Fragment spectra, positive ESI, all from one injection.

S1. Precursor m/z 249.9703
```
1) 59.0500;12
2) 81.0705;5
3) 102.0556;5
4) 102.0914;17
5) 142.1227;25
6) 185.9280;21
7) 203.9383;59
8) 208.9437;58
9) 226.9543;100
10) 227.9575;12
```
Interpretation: Likely inorganic or metal-containing ion. (p = 0.80). tR 2.5 min.

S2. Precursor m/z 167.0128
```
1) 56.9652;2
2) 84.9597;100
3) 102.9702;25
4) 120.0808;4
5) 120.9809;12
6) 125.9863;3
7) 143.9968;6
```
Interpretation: Likely inorganic or metal-containing ion. (p = 0.80). tR 2.5 min.

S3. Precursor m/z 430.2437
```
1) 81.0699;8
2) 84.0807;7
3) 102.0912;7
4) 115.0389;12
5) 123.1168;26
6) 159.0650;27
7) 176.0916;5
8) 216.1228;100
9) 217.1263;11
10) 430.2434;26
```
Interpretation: [M+H]+ of C21H35NO8, probably COC(=O)CCC(=O)OCCN1C(C)(C)CC(OC(=O)CCC(=O)OC)CC1(C)C. Likely class: Carboxylic acids and derivatives. (p = 0.78). tR 2.4 min.
Ranked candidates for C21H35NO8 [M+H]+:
  COC(=O)CCC(=O)OCCN1C(C)(C)CC(OC(=O)CCC(=O)OC)CC1(C)C (0.78)
  not listed (0.22)
Peak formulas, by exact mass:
  81.0699 C6H9+
  84.0807 C5H10N+ tetrahydropyridinium (piperidine type)
  102.0912 C5H12NO+
  115.0389 C5H7O3+
  123.1168 C9H15+
  159.0650 C7H11O4+
  176.0916 C7H14NO4+
  216.1228 C10H18NO4+
  430.2434 precursor

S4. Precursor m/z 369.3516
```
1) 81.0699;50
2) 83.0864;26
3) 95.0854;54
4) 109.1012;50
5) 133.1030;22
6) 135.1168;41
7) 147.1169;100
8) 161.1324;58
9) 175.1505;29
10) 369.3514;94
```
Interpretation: Composition C27H45+; not identified further. Likely class: Steroids and steroid derivatives. A better scan would help confirm this. (p = 0.98). tR 2.5 min.
Peak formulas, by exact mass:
  81.0699 C6H9+
  83.0864 C6H11+
  95.0854 C7H11+
  109.1012 C8H13+
  135.1168 C10H15+
  147.1169 C11H15+
  161.1324 C12H17+
  369.3514 precursor

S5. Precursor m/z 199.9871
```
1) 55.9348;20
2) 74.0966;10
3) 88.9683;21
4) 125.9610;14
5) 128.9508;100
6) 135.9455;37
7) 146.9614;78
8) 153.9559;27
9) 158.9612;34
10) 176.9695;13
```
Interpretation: Likely inorganic or metal-containing ion. (p = 0.80). tR 2.5 min.

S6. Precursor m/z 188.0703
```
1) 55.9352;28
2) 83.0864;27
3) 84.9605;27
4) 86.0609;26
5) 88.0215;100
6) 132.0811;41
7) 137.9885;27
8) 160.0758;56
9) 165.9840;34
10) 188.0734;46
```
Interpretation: Ion formula probably C11H10NO2+. tR 2.5 min.

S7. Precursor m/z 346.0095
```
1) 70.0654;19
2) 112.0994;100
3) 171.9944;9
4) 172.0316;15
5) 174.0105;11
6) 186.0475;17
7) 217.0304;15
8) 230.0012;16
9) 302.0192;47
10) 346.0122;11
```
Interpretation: Reads as iron adduct ion (FeC10H14N2O8+). A better scan would help confirm this. (p = 0.70). tR 2.4 min.

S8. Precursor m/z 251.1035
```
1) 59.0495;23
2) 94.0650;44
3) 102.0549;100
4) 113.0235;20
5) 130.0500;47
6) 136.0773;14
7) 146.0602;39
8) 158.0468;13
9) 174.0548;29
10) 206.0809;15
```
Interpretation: [M+H]+ of C12H14N2O4; a weak lead is methyl 4-(2-aminophenyl)-2-formamido-4-oxobutanoate, COC(=O)C(CC(=O)c1ccccc1N)NC=O or something close to it. Likely class: Carboxylic acids and derivatives. (p = 0.51). tR 2.5 min.
Ranked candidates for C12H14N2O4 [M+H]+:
  methyl 4-(2-aminophenyl)-2-formamido-4-oxobutanoate, COC(=O)C(CC(=O)c1ccccc1N)NC=O (0.34)
  not listed (0.66)
Peak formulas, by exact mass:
  59.0495 C3H7O+
  94.0650 C6H8N+
  102.0549 C4H8NO2+
  113.0235 C5H5O3+
  130.0500 C5H8NO3+
  146.0602 C9H8NO+
  158.0468 C9H6N2O+•
  174.0548 C10H8NO2+ (C2H7NO2 lost)
  206.0809 C11H12NO3+ (CH3NO lost)

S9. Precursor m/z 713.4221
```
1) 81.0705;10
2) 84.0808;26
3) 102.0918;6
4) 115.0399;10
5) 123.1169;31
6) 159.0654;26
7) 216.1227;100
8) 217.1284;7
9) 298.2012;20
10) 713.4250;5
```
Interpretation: Ion formula probably C36H61N2O12+. (p = 0.67). tR 2.5 min.
Peak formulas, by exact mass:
  81.0705 C6H9+
  84.0808 C5H10N+
  102.0918 C5H12NO+
  115.0399 C5H7O3+
  123.1169 C9H15+
  159.0654 C7H11O4+
  216.1227 C10H18NO4+
  298.2012 C16H28NO4+
  713.4250 precursor

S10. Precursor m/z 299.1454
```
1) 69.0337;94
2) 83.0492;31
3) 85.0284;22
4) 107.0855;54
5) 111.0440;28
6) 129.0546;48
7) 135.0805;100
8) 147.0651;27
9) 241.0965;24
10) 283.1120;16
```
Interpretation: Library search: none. Ranked ion formulas (unconfirmed): C10H23N2O8+ 0.17. By mass alone: 135.0805 C9H11O+, 129.0546 C6H9O3+, 107.0855 C8H11+, 85.0284 C4H5O2+, 83.0492 C5H7O+, 69.0337 C4H5O+. tR 2.5 min.

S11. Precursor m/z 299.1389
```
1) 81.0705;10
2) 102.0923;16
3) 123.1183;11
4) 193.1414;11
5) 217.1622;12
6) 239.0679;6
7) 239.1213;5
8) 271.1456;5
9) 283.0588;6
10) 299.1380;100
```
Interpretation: Ion formula probably C17H19N2O3+. A better scan would help confirm this. tR 2.5 min.

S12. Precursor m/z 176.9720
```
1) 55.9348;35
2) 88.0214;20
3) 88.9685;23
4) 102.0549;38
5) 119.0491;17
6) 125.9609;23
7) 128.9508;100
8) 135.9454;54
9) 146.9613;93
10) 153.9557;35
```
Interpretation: Likely inorganic or metal-containing ion. (p = 0.80). tR 2.5 min.

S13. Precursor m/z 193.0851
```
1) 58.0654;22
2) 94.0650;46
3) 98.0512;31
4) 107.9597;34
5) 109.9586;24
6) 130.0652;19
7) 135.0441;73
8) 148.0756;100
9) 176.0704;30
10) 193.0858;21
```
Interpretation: Composition C11H13O3+; not identified further. Possibly formed in the source. Much of the strong signal is not assigned to this ion. tR 2.4 min.

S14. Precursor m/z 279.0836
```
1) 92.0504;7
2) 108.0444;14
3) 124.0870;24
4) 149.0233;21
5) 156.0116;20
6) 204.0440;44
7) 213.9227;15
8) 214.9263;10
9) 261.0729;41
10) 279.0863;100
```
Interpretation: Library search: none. No formula scored well. Mass differences fit H2O to 261.0729. By mass alone: 124.0870 C6H10N3+, 108.0444 C6H6NO+. tR 2.4 min.

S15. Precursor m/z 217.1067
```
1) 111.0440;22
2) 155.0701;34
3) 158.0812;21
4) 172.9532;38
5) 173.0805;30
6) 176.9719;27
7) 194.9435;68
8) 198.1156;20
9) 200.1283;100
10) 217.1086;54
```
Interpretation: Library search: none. No formula scored well. By mass alone: 158.0812 C7H12NO3+, 111.0440 C6H7O2+. tR 2.5 min.

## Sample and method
Sample origin: Homo sapiens
Acquired on: Q Exactive
Preparation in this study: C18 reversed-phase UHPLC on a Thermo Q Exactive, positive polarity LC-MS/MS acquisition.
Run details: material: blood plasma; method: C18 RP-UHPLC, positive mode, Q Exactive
Title: ONR HumanStudy
Accession: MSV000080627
